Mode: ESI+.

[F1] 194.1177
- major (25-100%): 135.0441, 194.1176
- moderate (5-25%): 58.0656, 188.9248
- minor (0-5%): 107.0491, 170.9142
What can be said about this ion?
Tentatively (4-carboxyphenyl)methyl-trimethylazanium, C[N+](C)(C)Cc1ccc(C(=O)O)cc1 (C11H16NO2, [M]+). RT 0.7 min.
Peak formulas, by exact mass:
58.0656: C3H8N+
107.0491: C7H7O+ (C4H9NO lost)
135.0441: C8H7O2+ (C3H9N lost)
194.1176: C11H16NO2+ precursor
Possible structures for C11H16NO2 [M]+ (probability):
0.57 (4-carboxyphenyl)methyl-trimethylazanium, C[N+](C)(C)Cc1ccc(C(=O)O)cc1
0.06 (3-carboxyphenyl)methyl-trimethylazanium, C[N+](C)(C)Cc1cccc(C(=O)O)c1
0.37 something else

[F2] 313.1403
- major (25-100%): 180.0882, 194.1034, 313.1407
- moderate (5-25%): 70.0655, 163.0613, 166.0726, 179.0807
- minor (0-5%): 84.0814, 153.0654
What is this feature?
Candidate ion formulas, none certain: C15H17N6O2+ 0.41. Low-mass fragments fit 166.0726 C6H8N5O+, 70.0655 C4H8N+. RT 0.6 min.

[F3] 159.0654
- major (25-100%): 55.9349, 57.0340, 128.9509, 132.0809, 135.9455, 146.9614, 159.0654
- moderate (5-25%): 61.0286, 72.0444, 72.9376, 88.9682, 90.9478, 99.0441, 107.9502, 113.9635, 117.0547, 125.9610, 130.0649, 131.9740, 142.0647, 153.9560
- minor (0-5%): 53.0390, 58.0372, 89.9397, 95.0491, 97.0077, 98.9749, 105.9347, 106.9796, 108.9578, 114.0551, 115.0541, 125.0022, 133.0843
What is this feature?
Tentative composition C7H11O4+. RT 0.8 min.

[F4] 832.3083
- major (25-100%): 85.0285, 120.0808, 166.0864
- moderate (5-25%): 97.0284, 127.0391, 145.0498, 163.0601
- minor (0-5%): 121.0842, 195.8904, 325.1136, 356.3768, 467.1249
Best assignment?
Tentative composition C33H54NO23+. RT 0.5 min.
Peak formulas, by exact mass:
85.0285: C4H5O2+
97.0284: C5H5O2+
120.0808: C8H10N+
127.0391: C6H7O3+
145.0498: C6H9O4+
163.0601: C6H11O5+
166.0864: C9H12NO2+
325.1136: C12H21O10+

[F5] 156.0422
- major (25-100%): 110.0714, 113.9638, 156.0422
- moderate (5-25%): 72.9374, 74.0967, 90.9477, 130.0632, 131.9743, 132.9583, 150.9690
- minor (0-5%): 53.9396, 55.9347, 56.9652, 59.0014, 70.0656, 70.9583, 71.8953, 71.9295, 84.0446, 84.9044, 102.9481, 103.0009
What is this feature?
Reads as inorganic or metal-containing ion. This scan alone may not settle the call. RT 0.7 min.

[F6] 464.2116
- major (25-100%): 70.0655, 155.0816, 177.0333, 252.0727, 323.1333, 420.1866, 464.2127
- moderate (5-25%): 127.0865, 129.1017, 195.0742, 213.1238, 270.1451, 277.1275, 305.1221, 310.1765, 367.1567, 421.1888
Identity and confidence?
Tentative composition C19H31N5NaO7+. RT 0.5 min.
Peak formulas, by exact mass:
70.0655: C4H8N+
127.0865: C6H11N2O+
129.1017: C6H13N2O+
155.0816: C7H11N2O2+
195.0742: C7H12N2NaO3+
213.1238: C10H17N2O3+
252.0727: C9H10N5O4+
270.1451: C12H20N3O4+
305.1221: C12H18N4NaO4+
310.1765: C15H24N3O4+
323.1333: C12H20N4NaO5+
464.2127: C19H31N5NaO7+ precursor

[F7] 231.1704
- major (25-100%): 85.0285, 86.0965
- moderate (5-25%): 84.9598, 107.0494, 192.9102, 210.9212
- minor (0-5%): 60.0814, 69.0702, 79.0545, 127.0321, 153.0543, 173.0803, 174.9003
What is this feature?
Tentative composition C11H23N2O3+. Class: Carboxylic acids and derivatives. RT 0.6 min.
Peak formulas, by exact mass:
85.0285: C4H5O2+
86.0965: C5H12N+
107.0494: C7H7O+
Possible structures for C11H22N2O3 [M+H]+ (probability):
0.09 Leucylvaline, CC(C)CC(N)C(=O)NC(C(=O)O)C(C)C
0.09 H-Ile-Val-OH, CCC(C)C(N)C(=O)NC(C(=O)O)C(C)C
0.82 something else

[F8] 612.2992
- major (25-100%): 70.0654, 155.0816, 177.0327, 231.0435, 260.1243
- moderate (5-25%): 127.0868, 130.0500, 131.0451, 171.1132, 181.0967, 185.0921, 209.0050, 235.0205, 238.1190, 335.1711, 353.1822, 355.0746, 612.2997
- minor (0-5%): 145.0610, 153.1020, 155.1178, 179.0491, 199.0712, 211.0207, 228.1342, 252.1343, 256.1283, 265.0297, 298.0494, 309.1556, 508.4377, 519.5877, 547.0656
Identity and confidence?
Likely formula C26H41N7O10 ([M+H]+, ion C26H42N7O10+). Class: Polypeptides. RT 0.5 min.
Peak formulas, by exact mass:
70.0654: C4H8N+
127.0868: C6H11N2O+
130.0500: C5H8NO3+
131.0451: C4H7N2O3+
155.0816: C7H11N2O2+
171.1132: C8H15N2O2+
181.0967: C9H13N2O2+
185.0921: C8H13N2O3+
199.0712: C8H11N2O4+
238.1190: C11H16N3O3+
260.1243: C10H18N3O5+
355.0746: C12H13N5O8+•
612.2997: C26H42N7O10+ precursor

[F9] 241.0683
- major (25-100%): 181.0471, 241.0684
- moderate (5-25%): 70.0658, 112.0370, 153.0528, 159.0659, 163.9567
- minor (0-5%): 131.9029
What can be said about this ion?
Likely triacetin, CC(=O)OCC(COC(C)=O)OC(C)=O (C9H14O6, [M+Na]+). RT 0.6 min.
Peak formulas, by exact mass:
153.0528: C6H10NaO3+ (C3H4O3 lost)
159.0659: C7H11O4+ (C2H3NaO2 lost)
181.0471: C7H10NaO4+ (C2H4O2 lost)
241.0684: C9H14NaO6+ precursor
Possible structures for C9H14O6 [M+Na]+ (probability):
0.84 triacetin, CC(=O)OCC(COC(C)=O)OC(C)=O
0.16 something else

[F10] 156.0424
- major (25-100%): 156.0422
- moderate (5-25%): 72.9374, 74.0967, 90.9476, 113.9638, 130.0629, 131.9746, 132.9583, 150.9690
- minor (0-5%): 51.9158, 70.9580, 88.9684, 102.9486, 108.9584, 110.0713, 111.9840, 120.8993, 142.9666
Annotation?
Reads as inorganic or metal-containing ion. This scan alone may not settle the call. RT 1.2 min.

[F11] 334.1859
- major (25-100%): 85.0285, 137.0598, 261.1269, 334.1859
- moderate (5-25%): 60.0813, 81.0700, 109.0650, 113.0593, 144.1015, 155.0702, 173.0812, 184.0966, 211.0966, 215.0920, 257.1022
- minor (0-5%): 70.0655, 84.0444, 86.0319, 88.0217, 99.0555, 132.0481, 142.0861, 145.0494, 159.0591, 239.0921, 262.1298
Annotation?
Likely the lipid CAR 8:1;O3 (C15H27NO7, [M+H]+). RT 0.5 min.
Peak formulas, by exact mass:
60.0813: C3H10N+
81.0700: C6H9+
84.0444: C4H6NO+
85.0285: C4H5O2+
109.0650: C7H9O+
113.0593: C6H9O2+
137.0598: C8H9O2+
142.0861: C7H12NO2+
144.1015: C7H14NO2+
155.0702: C8H11O3+
173.0812: C8H13O4+
184.0966: C9H14NO3+
215.0920: C10H15O5+
239.0921: C12H15O5+ (C3H13NO2 lost)
257.1022: C12H17O6+ (C3H11NO lost)
334.1859: C15H28NO7+ precursor

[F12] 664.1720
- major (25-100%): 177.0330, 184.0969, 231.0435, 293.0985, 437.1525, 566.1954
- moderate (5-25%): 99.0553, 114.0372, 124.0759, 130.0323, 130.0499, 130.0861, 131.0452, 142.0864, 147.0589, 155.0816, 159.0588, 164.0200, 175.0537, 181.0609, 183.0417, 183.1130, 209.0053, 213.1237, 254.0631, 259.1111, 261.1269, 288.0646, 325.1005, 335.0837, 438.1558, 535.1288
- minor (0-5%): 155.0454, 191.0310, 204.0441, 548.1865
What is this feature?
Precursor loses H3PO4 to 566.1954. Low-mass fragments fit 155.0816 C7H11N2O2+, 142.0864 C7H12NO2+, 130.0861 C6H12NO2+, 130.0499 C5H8NO3+, 124.0759 C7H10NO+, 99.0553 C4H7N2O+. RT 0.5 min.

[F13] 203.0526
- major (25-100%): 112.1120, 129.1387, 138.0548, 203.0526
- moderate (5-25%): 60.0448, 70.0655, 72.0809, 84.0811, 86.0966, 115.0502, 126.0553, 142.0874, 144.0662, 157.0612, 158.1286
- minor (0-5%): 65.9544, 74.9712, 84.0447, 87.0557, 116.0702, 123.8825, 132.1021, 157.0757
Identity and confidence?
Low-mass fragments fit 157.0612 C6H9N2O3+, 138.0548 C7H8NO2+, 126.0553 C6H8NO2+, 60.0448 C2H6NO+. RT 0.6 min.

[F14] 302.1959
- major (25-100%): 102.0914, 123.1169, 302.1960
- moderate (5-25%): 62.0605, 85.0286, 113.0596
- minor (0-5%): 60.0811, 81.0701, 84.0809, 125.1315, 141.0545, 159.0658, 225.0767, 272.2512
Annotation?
Tentatively CC1(C)CC(OC(=O)CCC(=O)O)CC(C)(C)N1CCO (C15H27NO5, [M+H]+). RT 0.6 min.
Peak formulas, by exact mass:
62.0605: C2H8NO+
81.0701: C6H9+
84.0809: C5H10N+
85.0286: C4H5O2+
102.0914: C5H12NO+
113.0596: C6H9O2+
123.1169: C9H15+
302.1960: C15H28NO5+ precursor
Possible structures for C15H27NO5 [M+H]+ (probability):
0.62 CC1(C)CC(OC(=O)CCC(=O)O)CC(C)(C)N1CCO
0.05 CC1(C)CC(O)CC(C)(C)N1CCOC(=O)CCC(=O)O
0.04 CCON1C(C)(C)CC(OC(=O)CCC(=O)O)CC1(C)C
0.03 CC(O)N1C(C)(C)CC(OC(=O)CCC(=O)O)CC1(C)C
0.26 something else

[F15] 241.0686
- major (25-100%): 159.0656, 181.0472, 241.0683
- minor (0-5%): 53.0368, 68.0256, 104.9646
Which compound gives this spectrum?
Tentatively triacetin, CC(=O)OCC(COC(C)=O)OC(C)=O (C9H14O6, [M+Na]+). RT 1.1 min.
Peak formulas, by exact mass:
159.0656: C7H11O4+ (C2H3NaO2 lost)
181.0472: C7H10NaO4+ (C2H4O2 lost)
241.0683: C9H14NaO6+ precursor
Possible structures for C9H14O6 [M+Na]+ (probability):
0.62 triacetin, CC(=O)OCC(COC(C)=O)OC(C)=O
0.04 dimethyl 3-acetyloxypentanedioate, COC(=O)CC(CC(=O)OC)OC(C)=O
0.34 something else

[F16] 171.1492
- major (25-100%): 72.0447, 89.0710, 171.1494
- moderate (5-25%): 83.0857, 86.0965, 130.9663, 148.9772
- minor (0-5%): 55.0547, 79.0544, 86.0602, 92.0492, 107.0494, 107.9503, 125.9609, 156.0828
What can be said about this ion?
Likely formula C9H18N2O ([M+H]+, ion C9H19N2O+). RT 0.6 min.
Peak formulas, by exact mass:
72.0447: C3H6NO+ (C6H13N lost)
83.0857: C6H11+ (C3H8N2O lost)
86.0965: C5H12N+ (C4H7NO lost)
89.0710: C3H9N2O+ (C6H10 lost)
171.1494: C9H19N2O+ precursor
Possible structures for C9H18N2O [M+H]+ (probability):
0.28 3-Cyclohexyl-1,1-dimethylurea, CN(C)C(=O)NC1CCCCC1
0.72 something else

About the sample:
Organism: Mus musculus
MS platform: Q Exactive
Study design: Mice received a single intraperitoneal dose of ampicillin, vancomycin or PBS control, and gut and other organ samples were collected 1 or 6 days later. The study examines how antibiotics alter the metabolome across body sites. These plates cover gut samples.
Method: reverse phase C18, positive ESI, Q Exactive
Extract: methanol-water (1:1)
Title: ABX 3D Mouse Plates 1-16
Tags: 3DMouse
